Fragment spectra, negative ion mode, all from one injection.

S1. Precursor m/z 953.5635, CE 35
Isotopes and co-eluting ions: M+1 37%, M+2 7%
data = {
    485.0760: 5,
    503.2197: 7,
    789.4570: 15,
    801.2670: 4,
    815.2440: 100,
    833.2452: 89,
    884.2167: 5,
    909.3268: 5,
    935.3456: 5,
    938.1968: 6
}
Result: Tentative composition C46H87N2O14P2-. Another ion of the same compound would help confirm this. Much of the strong signal is not assigned to this ion. Retention 79.8 min.

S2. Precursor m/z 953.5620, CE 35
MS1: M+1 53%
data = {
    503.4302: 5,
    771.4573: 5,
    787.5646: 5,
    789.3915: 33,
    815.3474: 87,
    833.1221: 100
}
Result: Tentative composition C46H87N2O14P2-. Another ion of the same compound would help confirm this. Much of the strong signal is not assigned to this ion. Retention 79.8 min.

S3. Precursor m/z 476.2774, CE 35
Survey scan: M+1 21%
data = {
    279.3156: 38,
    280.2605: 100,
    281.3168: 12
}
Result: The ion is C23H43NO7P-. A better scan would help confirm this. Retention 79.8 min.

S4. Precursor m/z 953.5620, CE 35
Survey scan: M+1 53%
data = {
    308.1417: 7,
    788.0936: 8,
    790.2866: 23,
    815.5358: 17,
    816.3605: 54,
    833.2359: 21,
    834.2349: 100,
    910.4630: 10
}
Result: Tentative composition C46H87N2O14P2-. Another ion of the same compound would help confirm this. Much of the strong signal is not assigned to this ion. Retention 79.8 min.

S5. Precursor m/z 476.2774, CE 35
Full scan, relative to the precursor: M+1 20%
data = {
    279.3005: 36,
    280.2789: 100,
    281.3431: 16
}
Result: The ion is C23H43NO7P-. A better scan would help confirm this. Retention 79.9 min.

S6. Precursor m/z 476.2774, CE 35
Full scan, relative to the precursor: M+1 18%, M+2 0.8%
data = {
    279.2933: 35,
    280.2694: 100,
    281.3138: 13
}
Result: The ion is C23H43NO7P-. A better scan would help confirm this. Retention 79.9 min.

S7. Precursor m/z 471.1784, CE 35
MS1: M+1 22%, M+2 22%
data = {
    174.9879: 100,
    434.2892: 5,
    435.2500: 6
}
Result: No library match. Candidate ion formulas, none certain: C24H27N2O8- (38% of fragment height). Retention 80.2 min.

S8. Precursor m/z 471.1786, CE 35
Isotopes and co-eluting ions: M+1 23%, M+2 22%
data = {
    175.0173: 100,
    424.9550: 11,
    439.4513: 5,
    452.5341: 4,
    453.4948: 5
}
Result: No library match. Candidate ion formulas, none certain: C22H32O9P- (31% of fragment height). Retention 80.2 min.

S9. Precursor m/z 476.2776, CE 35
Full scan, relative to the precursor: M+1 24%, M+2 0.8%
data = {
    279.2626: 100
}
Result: The ion is C23H43NO7P-. A better scan would help confirm this. Retention 80.3 min.

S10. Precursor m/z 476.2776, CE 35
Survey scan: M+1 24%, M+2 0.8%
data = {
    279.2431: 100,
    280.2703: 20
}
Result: The ion is C23H43NO7P-. A better scan would help confirm this. Retention 80.3 min.

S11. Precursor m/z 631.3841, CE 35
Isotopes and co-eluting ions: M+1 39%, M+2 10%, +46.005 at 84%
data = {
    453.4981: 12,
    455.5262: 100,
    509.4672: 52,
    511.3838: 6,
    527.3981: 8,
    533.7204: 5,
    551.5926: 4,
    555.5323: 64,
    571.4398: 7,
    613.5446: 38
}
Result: Tentative composition C36H55O9-. Much of the strong signal is not assigned to this ion. Retention 80.3 min.

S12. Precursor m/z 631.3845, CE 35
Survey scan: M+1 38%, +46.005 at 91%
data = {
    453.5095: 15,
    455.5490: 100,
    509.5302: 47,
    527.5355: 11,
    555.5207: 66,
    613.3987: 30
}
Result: Tentative composition C36H55O9-. Another ion of the same compound would help confirm this. Much of the strong signal is not assigned to this ion. Retention 80.3 min.

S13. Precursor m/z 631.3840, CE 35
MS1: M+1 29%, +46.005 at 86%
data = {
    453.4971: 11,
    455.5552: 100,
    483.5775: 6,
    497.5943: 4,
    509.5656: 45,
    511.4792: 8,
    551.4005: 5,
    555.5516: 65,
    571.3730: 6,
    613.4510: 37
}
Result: Tentative composition C36H55O9-. Another ion of the same compound would help confirm this. Much of the strong signal is not assigned to this ion. Retention 80.4 min.

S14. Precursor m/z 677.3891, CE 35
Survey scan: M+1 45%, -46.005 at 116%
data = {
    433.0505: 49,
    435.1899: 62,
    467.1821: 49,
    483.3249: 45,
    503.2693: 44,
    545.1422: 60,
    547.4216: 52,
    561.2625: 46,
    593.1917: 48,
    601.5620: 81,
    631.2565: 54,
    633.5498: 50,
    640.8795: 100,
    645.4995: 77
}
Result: Tentative composition C37H57O11-. A better scan would help confirm this. Much of the strong signal is not assigned to this ion. Retention 80.4 min.

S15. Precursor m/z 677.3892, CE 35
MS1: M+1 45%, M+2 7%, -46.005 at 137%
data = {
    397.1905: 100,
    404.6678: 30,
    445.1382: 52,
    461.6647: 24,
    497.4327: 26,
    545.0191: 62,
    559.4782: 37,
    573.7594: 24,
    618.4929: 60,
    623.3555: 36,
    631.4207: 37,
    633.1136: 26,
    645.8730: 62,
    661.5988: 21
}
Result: Tentative composition C37H57O11-. A better scan would help confirm this. Much of the strong signal is not assigned to this ion. Retention 80.4 min.

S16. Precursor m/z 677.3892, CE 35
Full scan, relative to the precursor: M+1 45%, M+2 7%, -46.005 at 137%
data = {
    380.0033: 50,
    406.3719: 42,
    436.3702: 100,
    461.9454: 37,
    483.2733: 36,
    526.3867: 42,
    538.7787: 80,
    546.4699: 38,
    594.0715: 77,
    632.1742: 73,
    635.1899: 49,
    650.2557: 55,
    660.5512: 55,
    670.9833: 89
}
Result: Tentative composition C37H57O11-. A better scan would help confirm this. Much of the strong signal is not assigned to this ion. Retention 80.4 min.

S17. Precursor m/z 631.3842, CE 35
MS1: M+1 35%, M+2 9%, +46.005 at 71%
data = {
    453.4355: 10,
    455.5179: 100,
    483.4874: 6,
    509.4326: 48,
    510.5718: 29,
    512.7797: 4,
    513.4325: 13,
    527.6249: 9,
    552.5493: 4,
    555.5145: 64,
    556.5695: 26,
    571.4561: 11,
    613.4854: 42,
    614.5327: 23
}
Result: Tentative composition C36H55O9-. Another ion of the same compound would help confirm this. Much of the strong signal is not assigned to this ion. Retention 80.5 min.

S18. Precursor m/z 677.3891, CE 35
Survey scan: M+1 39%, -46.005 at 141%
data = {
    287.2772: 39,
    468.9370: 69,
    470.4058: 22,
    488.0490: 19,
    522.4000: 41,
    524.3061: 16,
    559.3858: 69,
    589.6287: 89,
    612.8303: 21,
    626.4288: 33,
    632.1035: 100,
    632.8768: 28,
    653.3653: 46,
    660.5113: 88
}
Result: Tentative composition C37H57O11-. A better scan would help confirm this. Much of the strong signal is not assigned to this ion. Retention 80.5 min.

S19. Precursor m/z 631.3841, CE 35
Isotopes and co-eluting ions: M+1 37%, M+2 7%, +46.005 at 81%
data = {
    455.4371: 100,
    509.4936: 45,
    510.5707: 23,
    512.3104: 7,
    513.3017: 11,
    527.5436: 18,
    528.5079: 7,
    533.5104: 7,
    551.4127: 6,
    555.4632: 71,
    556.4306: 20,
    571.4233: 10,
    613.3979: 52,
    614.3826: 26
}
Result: Tentative composition C36H55O9-. Another ion of the same compound would help confirm this. Much of the strong signal is not assigned to this ion. Retention 80.5 min.

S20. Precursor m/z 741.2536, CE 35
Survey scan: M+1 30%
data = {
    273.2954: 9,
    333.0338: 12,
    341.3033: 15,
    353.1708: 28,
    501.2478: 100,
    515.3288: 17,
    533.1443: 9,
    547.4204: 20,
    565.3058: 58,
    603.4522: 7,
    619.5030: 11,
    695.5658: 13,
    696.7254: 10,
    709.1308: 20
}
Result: Tentative composition C38H41N6O6S2-. A better scan would help confirm this. Retention 81.3 min.

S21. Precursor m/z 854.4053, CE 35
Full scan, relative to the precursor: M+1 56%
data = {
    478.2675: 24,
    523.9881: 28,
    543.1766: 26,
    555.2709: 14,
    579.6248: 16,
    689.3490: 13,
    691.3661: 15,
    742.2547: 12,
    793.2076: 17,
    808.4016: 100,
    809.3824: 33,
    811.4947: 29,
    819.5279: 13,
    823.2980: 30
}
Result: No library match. Formula: undetermined. Neutral losses: CH3NO to 809.3824, CH2O2 to 808.4016. Retention 81.5 min.

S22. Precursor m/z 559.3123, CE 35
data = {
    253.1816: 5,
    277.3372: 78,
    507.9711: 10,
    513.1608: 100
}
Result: Tentative composition C28H47O11-. A better scan would help confirm this. Much of the strong signal is not assigned to this ion. Retention 81.6 min.

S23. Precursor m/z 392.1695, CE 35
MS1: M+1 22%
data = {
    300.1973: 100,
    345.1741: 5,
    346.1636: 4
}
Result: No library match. Candidate ion formulas, none certain: C24H26NO2S- (62% of fragment height). Retention 82.0 min.

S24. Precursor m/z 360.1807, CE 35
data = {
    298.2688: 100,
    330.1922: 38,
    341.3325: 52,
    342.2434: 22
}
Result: Tentative composition C20H26NO5-. A better scan would help confirm this. Much of the strong signal is not assigned to this ion. Retention 82.2 min.

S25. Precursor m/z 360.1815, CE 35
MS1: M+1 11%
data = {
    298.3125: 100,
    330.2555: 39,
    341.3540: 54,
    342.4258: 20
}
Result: Tentative composition C20H26NO5-. A better scan would help confirm this. Much of the strong signal is not assigned to this ion. Retention 82.2 min.

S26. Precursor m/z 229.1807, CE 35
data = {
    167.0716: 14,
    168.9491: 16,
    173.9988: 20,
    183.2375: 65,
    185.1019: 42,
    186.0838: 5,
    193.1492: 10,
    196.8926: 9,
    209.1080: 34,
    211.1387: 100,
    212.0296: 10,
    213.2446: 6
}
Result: Tentative composition C13H25O3-. Much of the strong signal is not assigned to this ion. Retention 82.2 min.

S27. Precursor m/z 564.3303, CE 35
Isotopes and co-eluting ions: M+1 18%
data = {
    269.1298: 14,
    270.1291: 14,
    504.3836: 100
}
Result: Tentative composition C27H51NO9P-. A better scan would help confirm this. Much of the strong signal is not assigned to this ion. Retention 82.4 min.

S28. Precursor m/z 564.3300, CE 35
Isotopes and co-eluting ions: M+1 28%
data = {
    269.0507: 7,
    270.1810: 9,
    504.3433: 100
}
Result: The ion is C27H51NO9P-. A better scan would help confirm this. Retention 82.5 min.

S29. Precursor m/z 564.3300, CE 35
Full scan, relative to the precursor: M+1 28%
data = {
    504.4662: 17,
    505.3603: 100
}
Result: Tentative composition C27H51NO9P-. A better scan would help confirm this. Retention 82.5 min.

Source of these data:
Listed for the study as a whole: Petroselinum crispum, blank sample
Mass spectrometer: LTQ-FT (Thermo Fisher Scientific)
Sample metadata: tissue: root; organism: Petroselinum crispum; treatment: cultivation shelf grown, 34S labeled; cultivar: Paramount
Data set: LC-MS analysis of parsley
